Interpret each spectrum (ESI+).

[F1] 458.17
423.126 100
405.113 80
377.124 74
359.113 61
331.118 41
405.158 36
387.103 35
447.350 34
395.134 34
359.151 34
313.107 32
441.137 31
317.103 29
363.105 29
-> Unknown. tR 222 s.

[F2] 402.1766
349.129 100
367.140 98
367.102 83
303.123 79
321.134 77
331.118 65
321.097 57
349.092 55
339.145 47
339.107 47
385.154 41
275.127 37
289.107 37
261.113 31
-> No annotation. tR 223 s.

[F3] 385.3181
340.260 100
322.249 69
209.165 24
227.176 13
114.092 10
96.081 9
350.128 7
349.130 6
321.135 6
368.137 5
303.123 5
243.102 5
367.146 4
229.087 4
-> Low-mass fragments fit 114.092 C6H12NO+, 96.081 C6H10N+. tR 223 s.

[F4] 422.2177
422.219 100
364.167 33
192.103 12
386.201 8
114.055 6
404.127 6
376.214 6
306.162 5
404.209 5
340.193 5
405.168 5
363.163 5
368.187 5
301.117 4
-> Low-mass fragments fit 114.055 C5H8NO2+. tR 224 s.

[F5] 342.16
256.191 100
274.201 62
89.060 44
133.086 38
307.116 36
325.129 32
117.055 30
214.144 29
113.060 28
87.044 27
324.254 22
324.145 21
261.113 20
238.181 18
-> Low-mass fragments fit 133.086 C6H13O3+, 117.055 C5H9O3+, 113.060 C6H9O2+, 89.060 C4H9O2+, 87.044 C4H7O2+. Commonly read as 133.086 (polyethylene glycol unit), 89.060 (polyethylene glycol unit), though other structures fit. tR 224 s.

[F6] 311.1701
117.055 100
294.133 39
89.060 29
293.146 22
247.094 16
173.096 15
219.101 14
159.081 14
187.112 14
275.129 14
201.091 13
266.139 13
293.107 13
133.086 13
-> Low-mass fragments fit 133.086 C6H13O3+, 117.055 C5H9O3+, 89.060 C4H9O2+. Commonly read as 89.060 (polyethylene glycol unit), though other structures fit. tR 226 s.

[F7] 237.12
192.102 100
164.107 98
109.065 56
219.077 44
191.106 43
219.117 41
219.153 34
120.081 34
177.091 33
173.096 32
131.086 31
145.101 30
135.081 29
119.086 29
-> Low-mass fragments fit 164.107 C10H14NO+, 109.065 C7H9O+. tR 226 s.

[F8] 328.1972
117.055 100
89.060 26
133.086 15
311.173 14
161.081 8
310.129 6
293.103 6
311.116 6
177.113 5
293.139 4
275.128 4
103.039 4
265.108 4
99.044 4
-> Low-mass fragments fit 133.086 C6H13O3+, 117.055 C5H9O3+, 89.060 C4H9O2+. Commonly read as 133.086 (polyethylene glycol unit), 89.060 (polyethylene glycol unit), though other structures fit. tR 226 s.

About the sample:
Source given for the study: environmental samples
Mass spectrometer: Q Exactive
Sample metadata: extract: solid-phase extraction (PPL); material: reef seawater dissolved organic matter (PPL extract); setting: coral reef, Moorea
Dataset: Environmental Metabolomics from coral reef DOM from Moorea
